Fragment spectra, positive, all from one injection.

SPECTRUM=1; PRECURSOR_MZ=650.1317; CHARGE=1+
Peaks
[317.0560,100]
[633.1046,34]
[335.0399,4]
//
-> Mass differences fit NH3 to 633.1046. Ranked ion formulas (unconfirmed): C23H28N3O19+ (score 0.22, explains 78%). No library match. tR 2.2 min.

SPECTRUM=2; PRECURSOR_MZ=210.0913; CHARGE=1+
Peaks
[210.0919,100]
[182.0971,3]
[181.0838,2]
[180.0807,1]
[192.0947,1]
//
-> Likely formula C14H11NO ([M+H]+, ion C14H12NO+). (p = 0.75). tR 2.9 min.
Peak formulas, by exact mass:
  210.0919: precursor
  182.0971: C13H12N+ loss of CO
  180.0807: C13H10N+ loss of CH2O

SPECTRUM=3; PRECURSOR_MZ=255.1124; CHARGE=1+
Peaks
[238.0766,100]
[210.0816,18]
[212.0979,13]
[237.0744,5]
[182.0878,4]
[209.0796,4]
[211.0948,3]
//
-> Tentative composition C15H15N2O2+. Much of the strong signal is not assigned to this ion. tR 2.9 min.

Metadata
Organism: Homo sapiens
Instrument: LTQ Velos ETD
Study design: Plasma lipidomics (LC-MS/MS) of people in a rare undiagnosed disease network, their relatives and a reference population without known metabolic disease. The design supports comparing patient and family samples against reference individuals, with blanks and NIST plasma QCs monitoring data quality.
Run details: material: blood plasma; method: LC-MS/MS lipidomics positive mode; clinical group: undiagnosed disease network participant (proband or relative)
Study: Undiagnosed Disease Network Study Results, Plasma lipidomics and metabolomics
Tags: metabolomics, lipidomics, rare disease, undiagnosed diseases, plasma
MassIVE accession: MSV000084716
